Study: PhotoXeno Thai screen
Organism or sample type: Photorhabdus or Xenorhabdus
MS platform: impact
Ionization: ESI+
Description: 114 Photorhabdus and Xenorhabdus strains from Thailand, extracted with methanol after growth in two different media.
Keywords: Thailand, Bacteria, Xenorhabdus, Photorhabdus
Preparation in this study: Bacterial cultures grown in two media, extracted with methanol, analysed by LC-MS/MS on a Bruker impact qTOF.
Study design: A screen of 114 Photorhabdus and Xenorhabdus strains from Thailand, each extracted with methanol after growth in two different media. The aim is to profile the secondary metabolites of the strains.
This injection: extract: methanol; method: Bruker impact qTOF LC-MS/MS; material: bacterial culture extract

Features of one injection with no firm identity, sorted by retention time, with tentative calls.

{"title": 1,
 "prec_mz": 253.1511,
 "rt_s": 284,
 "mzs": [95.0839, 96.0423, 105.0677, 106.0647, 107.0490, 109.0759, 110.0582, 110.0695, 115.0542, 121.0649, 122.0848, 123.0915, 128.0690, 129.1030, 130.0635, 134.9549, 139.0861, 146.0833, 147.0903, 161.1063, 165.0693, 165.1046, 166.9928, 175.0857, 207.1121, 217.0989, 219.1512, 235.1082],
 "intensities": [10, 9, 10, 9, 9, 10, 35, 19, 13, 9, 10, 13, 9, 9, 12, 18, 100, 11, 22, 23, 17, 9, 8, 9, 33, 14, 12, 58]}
Low-mass fragments fit 109.0759 C6H9N2+.

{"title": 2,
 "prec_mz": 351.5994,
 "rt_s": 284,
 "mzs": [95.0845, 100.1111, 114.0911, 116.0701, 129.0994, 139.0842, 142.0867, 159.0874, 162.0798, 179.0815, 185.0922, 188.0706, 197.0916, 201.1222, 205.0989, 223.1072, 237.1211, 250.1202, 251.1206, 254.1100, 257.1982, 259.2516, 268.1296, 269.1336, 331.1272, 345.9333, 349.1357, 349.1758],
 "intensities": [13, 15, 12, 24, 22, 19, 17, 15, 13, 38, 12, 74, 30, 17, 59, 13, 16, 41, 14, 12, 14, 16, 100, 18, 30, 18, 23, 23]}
Low-mass fragments fit 116.0701 C5H10NO2+, 100.1111 C6H14N+.

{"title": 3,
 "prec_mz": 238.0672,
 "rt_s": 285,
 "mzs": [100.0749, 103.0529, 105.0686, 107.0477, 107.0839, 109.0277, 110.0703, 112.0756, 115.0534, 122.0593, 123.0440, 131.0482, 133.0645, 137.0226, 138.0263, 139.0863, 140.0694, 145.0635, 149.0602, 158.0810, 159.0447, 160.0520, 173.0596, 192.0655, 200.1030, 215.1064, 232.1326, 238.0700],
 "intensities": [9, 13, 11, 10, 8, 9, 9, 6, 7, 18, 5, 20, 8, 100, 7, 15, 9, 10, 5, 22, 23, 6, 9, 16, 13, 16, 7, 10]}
C11H12NO5+; most likely C11H11NO5 as [M+H]+. No structure assigned. A better scan would help confirm this.
Ranked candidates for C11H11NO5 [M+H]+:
- CC1OC(c2cccc(O)c2O)=NC1C(=O)O (0.17)
- other (0.83)

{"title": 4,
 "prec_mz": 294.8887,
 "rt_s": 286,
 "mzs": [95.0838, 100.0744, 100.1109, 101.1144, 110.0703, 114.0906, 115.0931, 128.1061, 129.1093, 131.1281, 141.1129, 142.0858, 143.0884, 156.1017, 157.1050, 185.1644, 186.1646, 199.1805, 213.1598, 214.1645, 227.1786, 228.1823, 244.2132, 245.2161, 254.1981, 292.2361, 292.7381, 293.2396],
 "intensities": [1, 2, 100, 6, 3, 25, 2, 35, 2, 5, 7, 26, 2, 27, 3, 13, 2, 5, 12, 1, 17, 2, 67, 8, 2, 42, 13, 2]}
Unassigned.

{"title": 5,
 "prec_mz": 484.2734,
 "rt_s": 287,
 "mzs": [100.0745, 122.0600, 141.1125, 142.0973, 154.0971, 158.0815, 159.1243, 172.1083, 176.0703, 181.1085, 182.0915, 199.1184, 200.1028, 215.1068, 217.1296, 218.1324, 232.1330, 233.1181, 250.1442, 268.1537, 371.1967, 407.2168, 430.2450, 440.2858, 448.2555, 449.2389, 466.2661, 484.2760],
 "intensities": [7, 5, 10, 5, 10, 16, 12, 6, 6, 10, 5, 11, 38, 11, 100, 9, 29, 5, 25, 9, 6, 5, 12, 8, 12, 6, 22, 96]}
Candidate ion formulas, none certain: C21H42NO11+ (score 0.69, explains 92%). Mass differences fit H2O to 466.2661, 2 H2O to 448.2555, 3 H2O to 430.2450.

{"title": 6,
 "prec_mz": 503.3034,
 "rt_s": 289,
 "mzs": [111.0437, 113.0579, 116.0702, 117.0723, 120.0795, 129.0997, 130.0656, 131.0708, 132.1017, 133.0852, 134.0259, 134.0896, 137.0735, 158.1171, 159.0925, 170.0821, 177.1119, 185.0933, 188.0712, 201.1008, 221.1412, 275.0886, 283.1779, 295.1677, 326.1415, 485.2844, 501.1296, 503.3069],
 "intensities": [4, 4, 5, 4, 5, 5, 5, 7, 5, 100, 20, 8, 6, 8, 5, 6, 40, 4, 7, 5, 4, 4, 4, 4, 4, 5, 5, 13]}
Likely undecaethylene glycol, OCCOCCOCCOCCOCCOCCOCCOCCOCCOCCOCCO (C22H46O12, [M+H]+).
Ranked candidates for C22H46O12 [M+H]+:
- undecaethylene glycol, OCCOCCOCCOCCOCCOCCOCCOCCOCCOCCOCCO (0.83)
- other (0.17)

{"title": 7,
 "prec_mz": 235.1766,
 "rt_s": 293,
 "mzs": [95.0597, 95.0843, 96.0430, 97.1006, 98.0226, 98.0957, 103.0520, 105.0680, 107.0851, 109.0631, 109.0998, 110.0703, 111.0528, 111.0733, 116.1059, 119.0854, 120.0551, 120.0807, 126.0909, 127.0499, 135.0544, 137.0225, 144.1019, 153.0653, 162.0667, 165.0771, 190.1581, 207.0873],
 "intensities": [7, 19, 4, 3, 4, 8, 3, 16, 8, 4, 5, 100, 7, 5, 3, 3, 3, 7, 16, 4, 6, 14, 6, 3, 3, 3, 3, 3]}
Candidate ion formulas, none certain: C14H23N2O+ (score 0.12, explains 74%). Low-mass fragments fit 98.0957 C6H12N+.

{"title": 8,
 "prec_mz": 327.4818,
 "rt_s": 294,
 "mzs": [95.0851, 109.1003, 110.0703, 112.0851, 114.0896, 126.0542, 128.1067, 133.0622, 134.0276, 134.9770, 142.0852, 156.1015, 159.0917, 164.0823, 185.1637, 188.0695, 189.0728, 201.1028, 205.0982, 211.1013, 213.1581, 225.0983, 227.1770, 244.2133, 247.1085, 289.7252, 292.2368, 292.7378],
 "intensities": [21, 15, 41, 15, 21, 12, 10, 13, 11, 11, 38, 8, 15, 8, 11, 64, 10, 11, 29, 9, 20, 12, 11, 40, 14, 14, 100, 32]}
No confident match or formula.

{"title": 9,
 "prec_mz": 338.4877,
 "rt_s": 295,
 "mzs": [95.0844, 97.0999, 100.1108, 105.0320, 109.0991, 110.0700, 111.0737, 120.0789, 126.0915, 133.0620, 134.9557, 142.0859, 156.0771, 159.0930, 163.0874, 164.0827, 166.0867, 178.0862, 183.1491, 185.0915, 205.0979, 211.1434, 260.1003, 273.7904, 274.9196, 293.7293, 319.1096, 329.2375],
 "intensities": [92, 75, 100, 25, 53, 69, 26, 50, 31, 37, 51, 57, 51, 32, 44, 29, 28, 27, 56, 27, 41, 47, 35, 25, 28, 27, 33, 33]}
Low-mass fragments fit 100.1108 C6H14N+, 97.0999 C7H13+.

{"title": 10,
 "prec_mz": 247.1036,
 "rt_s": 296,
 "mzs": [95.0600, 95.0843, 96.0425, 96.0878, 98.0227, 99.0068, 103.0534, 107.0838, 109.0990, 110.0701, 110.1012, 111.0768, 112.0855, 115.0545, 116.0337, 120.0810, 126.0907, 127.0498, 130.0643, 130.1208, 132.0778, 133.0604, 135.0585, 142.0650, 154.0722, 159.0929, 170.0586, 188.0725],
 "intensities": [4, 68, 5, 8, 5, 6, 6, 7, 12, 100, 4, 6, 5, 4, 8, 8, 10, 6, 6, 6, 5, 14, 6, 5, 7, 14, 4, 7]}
Candidate ion formulas, none certain: C13H15N2O3+ (score 0.09, explains 76%).

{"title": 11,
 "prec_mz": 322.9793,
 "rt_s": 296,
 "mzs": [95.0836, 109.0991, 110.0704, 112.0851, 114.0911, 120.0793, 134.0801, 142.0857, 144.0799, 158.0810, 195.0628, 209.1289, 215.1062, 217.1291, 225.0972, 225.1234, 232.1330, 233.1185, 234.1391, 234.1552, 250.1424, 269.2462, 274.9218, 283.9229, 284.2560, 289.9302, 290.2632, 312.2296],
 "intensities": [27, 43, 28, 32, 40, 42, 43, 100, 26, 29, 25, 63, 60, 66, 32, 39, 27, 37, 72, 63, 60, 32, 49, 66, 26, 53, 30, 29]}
Unassigned.

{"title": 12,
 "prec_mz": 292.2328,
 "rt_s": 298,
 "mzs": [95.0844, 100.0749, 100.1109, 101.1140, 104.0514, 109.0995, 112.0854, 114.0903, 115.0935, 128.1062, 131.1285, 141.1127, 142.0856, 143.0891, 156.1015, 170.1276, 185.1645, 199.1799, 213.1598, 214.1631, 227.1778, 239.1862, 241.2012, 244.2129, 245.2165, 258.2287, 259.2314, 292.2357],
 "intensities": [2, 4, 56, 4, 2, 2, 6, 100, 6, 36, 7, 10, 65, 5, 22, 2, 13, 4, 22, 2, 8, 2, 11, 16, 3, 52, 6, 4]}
Candidate ion formulas, none certain: C12H30N5O3+ (score 0.10, explains 86%). Low-mass fragments fit 131.1285 C5H15N4+, 100.1109 C6H14N+.

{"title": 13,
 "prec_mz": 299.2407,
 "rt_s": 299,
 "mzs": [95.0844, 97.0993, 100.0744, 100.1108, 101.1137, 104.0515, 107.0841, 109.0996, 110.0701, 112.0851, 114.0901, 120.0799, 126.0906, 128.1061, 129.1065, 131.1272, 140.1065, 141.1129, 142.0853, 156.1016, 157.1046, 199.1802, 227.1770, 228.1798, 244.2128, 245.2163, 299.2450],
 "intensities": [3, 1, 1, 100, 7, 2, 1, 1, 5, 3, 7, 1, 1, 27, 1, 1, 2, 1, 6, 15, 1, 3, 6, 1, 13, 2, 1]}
Candidate ion formulas, none certain: C15H31N4O2+ (score 0.10, explains 82%). Low-mass fragments fit 100.1108 C6H14N+.

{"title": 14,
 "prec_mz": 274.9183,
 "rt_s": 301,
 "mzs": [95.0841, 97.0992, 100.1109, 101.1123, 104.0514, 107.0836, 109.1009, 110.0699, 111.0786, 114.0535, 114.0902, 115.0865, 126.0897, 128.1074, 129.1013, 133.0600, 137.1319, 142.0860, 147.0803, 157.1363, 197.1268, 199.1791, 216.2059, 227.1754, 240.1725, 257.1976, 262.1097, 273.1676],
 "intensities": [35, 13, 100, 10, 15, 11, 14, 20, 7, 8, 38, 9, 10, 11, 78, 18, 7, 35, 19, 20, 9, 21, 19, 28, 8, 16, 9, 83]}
Unknown.

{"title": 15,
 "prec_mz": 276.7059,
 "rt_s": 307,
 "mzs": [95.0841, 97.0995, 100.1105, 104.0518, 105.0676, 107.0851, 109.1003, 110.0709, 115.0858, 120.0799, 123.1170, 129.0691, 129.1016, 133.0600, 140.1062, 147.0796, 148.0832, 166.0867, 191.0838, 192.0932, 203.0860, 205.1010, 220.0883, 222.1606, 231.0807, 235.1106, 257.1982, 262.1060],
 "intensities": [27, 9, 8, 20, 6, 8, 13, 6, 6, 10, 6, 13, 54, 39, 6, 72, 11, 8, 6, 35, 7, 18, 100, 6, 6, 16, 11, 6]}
Unassigned.

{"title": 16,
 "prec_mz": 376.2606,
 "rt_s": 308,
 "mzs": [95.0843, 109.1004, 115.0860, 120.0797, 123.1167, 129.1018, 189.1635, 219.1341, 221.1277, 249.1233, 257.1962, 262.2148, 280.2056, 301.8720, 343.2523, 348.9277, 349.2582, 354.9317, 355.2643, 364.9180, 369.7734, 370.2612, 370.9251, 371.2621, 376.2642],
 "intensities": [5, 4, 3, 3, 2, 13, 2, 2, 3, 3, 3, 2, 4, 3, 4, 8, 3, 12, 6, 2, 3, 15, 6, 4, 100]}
Low-mass fragments fit 123.1167 C9H15+, 115.0860 C5H11N2O+.

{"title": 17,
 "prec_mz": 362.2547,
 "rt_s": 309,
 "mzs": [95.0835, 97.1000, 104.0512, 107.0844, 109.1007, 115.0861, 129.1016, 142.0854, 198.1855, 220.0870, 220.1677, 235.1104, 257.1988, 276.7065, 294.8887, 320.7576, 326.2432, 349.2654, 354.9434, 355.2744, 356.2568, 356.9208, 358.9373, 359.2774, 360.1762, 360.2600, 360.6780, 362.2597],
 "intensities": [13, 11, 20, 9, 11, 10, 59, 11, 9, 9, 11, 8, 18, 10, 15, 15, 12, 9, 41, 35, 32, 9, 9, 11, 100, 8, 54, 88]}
Low-mass fragments fit 115.0861 C5H11N2O+, 97.1000 C7H13+.

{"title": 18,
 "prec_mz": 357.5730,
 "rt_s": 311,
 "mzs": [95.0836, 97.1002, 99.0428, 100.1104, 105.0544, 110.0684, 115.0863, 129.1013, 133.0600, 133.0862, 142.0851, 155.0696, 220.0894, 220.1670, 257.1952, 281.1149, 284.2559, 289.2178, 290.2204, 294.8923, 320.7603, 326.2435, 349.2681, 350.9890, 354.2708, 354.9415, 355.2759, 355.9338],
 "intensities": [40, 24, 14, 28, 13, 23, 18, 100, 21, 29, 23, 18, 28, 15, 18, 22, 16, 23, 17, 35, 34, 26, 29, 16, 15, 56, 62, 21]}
Low-mass fragments fit 115.0863 C5H11N2O+, 100.1104 C6H14N+, 97.1002 C7H13+.

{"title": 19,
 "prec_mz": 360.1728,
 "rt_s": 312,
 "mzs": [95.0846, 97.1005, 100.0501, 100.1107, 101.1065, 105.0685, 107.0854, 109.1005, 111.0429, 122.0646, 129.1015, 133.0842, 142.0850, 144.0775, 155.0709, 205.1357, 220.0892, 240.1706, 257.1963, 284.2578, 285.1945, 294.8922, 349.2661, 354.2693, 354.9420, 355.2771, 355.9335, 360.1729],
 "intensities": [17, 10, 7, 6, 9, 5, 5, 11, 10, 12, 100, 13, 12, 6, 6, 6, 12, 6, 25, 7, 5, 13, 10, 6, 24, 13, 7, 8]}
Candidate ion formulas, none certain: C19H26N3O2S+ (score 0.10, explains 62%). Low-mass fragments fit 101.1065 C5H13N2+, 100.1107 C6H14N+, 97.1005 C7H13+.
